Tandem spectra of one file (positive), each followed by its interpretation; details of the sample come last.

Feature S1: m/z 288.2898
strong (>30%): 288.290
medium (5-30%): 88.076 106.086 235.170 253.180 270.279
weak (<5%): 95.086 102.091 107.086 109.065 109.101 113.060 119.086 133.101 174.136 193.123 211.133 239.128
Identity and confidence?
Composition C17H38NO2+; not identified further. Eluted at 481 s.

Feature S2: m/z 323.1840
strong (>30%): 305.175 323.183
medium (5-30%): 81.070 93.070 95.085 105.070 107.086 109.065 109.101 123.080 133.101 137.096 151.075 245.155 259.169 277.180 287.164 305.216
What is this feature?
Mass differences fit 2 H2O to 287.164, CH2O2 + H2O to 259.169. Fragments with one fitting formula: 151.075 C9H11O2+, 137.096 C9H13O+, 133.101 C10H13+, 123.080 C8H11O+, 109.101 C8H13+, 109.065 C7H9O+, 107.086 C8H11+, 105.070 C8H9+, 95.085 C7H11+, 93.070 C7H9+, 81.070 C6H9+. No formula scored well. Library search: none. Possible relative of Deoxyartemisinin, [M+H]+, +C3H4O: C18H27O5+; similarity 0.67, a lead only. Eluted at 482 s.

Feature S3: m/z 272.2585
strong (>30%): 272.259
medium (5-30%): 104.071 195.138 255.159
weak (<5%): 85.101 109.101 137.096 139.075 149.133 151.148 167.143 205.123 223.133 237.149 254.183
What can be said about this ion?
Composition C16H34NO2+; not identified further. Eluted at 487 s.

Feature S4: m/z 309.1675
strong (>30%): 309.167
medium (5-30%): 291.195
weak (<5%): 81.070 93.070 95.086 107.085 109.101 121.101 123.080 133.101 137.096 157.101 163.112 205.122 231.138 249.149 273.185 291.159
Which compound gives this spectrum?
Ion C15H26NaO5+, likely [M+Na]+ of C15H26O5; structure open. Another ion of the same compound would help confirm this. Eluted at 496 s.
Peak formulas, by exact mass: 81.070 C6H9+ | 93.070 C7H9+ | 95.086 C7H11+ | 107.085 C8H11+ | 109.101 C8H13+ | 123.080 C8H11O+ | 133.101 C10H13+ | 137.096 C9H13O+ | 157.101 C12H13+ | 163.112 C11H15O+ | 205.122 C13H17O2+ | 231.138 C15H19O2+ (H7NaO3 lost) | 249.149 C15H21O3+ (H5NaO2 lost) | 309.167 precursor

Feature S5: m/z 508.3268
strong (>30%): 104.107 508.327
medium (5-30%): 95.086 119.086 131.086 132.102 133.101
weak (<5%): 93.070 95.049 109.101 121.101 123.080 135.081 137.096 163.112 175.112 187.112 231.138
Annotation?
Tentative composition C28H46NO7+. This spectrum alone may not be enough to confirm it. Eluted at 503 s.
Peak formulas, by exact mass: 93.070 C7H9+ | 95.086 C7H11+ | 104.107 C5H14NO+ | 119.086 C9H11+ | 123.080 C8H11O+ | 131.086 C10H11+ | 132.102 C6H14NO2+ | 133.101 C10H13+ | 135.081 C9H11O+ | 175.112 C12H15O+ | 187.112 C13H15O+ | 508.327 precursor

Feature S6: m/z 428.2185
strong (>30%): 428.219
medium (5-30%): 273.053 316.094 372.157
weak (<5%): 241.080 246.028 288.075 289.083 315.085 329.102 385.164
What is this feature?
Mass differences fit C4H8 to 372.157. Candidate ion formulas, none certain: C23H30N3O5+ (79% of fragment height). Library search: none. Eluted at 506 s.

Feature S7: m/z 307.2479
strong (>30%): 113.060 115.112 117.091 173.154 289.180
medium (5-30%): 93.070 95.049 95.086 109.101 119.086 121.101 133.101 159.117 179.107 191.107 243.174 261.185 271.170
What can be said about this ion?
Ion C16H35O5+, likely [M+H]+ of C16H34O5; structure open. A better scan would help confirm this. Eluted at 511 s.
Possible structures for C16H34O5 [M+H]+ (probability): CCCCOCC(C)OCC(C)OCC(C)OCC(C)O: 0.08 | 2-[2-[2-(2-butoxypropoxy)propoxy]propoxy]propan-1-ol, CCCCOC(C)COC(C)COC(C)COC(C)CO: 0.03 | something else: 0.89
Peak formulas, by exact mass: 93.070 C7H9+ | 95.049 C6H7O+ | 95.086 C7H11+ | 109.101 C8H13+ | 113.060 C6H9O2+ | 115.112 C7H15O+ | 117.091 C6H13O2+ | 119.086 C9H11+ | 133.101 C10H13+ | 159.117 C12H15+ | 173.154 C10H21O2+

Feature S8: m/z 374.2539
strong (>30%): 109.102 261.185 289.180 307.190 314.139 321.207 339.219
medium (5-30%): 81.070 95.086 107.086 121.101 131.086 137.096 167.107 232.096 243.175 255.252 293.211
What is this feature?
Ion C19H36NO6+, likely [M+NH4]+ of C19H32O6; structure open. Eluted at 515 s.
Peak formulas, by exact mass: 81.070 C6H9+ | 95.086 C7H11+ | 107.086 C8H11+ | 109.102 C8H13+ | 131.086 C10H11+ | 137.096 C9H13O+ | 167.107 C10H15O2+ | 243.175 C17H23O+ | 261.185 C17H25O2+ | 289.180 C18H25O3+ (CH11NO3 lost) | 293.211 C18H29O3+ (CH7NO3 lost) | 307.190 C18H27O4+ (CH9NO2 lost) | 321.207 C19H29O4+ (2 H2O + NH3 lost)

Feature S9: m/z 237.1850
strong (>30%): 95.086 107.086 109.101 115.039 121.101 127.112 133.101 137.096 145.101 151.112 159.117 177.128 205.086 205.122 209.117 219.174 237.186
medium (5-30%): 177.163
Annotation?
Ion C15H25O2+, likely [M+H]+ of C15H24O2; structure open. Eluted at 520 s.
Peak formulas, by exact mass: 95.086 C7H11+ | 107.086 C8H11+ | 109.101 C8H13+ | 127.112 C8H15O+ | 133.101 C10H13+ | 137.096 C9H13O+ | 151.112 C10H15O+ (C5H10O lost) | 159.117 C12H15+ (C3H10O2 lost) | 177.128 C12H17O+ (C3H8O lost) | 177.163 C13H21+ (C2H4O2 lost) | 219.174 C15H23O+ (H2O lost) | 237.186 precursor

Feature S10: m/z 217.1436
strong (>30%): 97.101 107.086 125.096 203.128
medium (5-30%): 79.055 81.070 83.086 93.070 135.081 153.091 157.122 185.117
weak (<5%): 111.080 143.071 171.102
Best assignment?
[M+H]+ of C11H20O4, probably Dimethyl azelate, COC(=O)CCCCCCCC(=O)OC. Likely class: Fatty Acyls. Eluted at 525 s.
Possible structures for C11H20O4 [M+H]+ (probability): Dimethyl azelate, COC(=O)CCCCCCCC(=O)OC: 0.71 | 10-Methoxy-10-oxodecanoic acid, COC(=O)CCCCCCCCC(=O)O: 0.04 | something else: 0.25
Peak formulas, by exact mass: 79.055 C6H7+ | 81.070 C6H9+ | 83.086 C6H11+ | 93.070 C7H9+ | 97.101 C7H13+ | 107.086 C8H11+ | 111.080 C7H11O+ | 125.096 C8H13O+ (C3H8O3 lost) | 135.081 C9H11O+ (C2H10O3 lost) | 153.091 C9H13O2+ (C2H8O2 lost) | 157.122 C9H17O2+ (piece *CCCCCCCC(=O)OC) | 171.102 C9H15O3+ (C2H6O lost) | 185.117 C10H17O3+ (CH4O lost) | 203.128 C10H19O4+ (CH2 lost)

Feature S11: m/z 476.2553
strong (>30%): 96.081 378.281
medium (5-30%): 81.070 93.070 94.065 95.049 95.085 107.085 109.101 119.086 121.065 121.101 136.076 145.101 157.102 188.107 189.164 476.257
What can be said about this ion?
Fragments with one fitting formula: 157.102 C12H13+, 145.101 C11H13+, 136.076 C8H10NO+, 121.065 C8H9O+, 119.086 C9H11+, 109.101 C8H13+, 107.085 C8H11+, 96.081 C6H10N+, 95.085 C7H11+, 95.049 C6H7O+, 94.065 C6H8N+, 93.070 C7H9+, 81.070 C6H9+. No formula scored well. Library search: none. Eluted at 526 s.

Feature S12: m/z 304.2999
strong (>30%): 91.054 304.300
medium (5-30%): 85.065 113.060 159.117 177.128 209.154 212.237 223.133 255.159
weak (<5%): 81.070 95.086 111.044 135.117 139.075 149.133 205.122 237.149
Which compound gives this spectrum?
Composition C21H38N+; not identified further. Eluted at 527 s.

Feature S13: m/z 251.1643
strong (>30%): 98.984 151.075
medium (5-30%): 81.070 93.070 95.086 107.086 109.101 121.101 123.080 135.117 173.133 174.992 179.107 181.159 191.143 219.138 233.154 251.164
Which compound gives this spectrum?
Ion C15H23O3+, likely [M+H]+ of C15H22O3; structure open. Eluted at 528 s.
Peak formulas, by exact mass: 81.070 C6H9+ | 93.070 C7H9+ | 95.086 C7H11+ | 107.086 C8H11+ | 109.101 C8H13+ | 123.080 C8H11O+ | 135.117 C10H15+ | 151.075 C9H11O2+ | 173.133 C13H17+ (C2H6O3 lost) | 179.107 C11H15O2+ (C4H8O lost) | 181.159 C12H21O+ (C3H2O2 lost) | 191.143 C13H19O+ (C2H4O2 lost) | 219.138 C14H19O2+ (CH4O lost) | 233.154 C15H21O2+ (H2O lost) | 251.164 precursor

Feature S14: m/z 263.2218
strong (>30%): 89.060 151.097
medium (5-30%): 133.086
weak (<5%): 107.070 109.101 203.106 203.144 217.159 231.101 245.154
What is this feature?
Tentatively 2-[2-(2-octoxyethoxy)ethoxy]ethanol, CCCCCCCCOCCOCCOCCO or a related isomer (C14H30O4, [M+H]+). Eluted at 531 s.
Possible structures for C14H30O4 [M+H]+ (probability): 2-[2-(2-octoxyethoxy)ethoxy]ethanol, CCCCCCCCOCCOCCOCCO: 0.20 | something else: 0.80
Peak formulas, by exact mass: 107.070 C4H11O3+ | 151.097 C6H15O4+

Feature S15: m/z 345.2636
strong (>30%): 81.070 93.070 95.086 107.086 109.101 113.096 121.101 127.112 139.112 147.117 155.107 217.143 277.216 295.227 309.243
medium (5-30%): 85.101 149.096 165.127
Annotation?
Tentatively the lipid FA 18:1;O3 methyl ester (C19H36O5, [M+H]+). Eluted at 539 s.
Peak formulas, by exact mass: 81.070 C6H9+ | 85.101 C6H13+ | 93.070 C7H9+ | 95.086 C7H11+ | 107.086 C8H11+ | 109.101 C8H13+ | 113.096 C7H13O+ | 127.112 C8H15O+ | 139.112 C9H15O+ | 147.117 C11H15+ | 149.096 C10H13O+ | 155.107 C9H15O2+ | 165.127 C11H17O+ | 217.143 C11H21O4+ | 277.216 C18H29O2+ (CH8O3 lost) | 295.227 C18H31O3+ (CH6O2 lost) | 309.243 C19H33O3+ (2 H2O lost)

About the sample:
Source given for the study: environmental samples
Preparation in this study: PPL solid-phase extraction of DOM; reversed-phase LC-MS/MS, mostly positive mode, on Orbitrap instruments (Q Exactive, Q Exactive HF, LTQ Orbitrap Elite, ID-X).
Method: laboratory 1
Material: algae extract 45% in marine DOM
Extract: PPL solid-phase extraction
Data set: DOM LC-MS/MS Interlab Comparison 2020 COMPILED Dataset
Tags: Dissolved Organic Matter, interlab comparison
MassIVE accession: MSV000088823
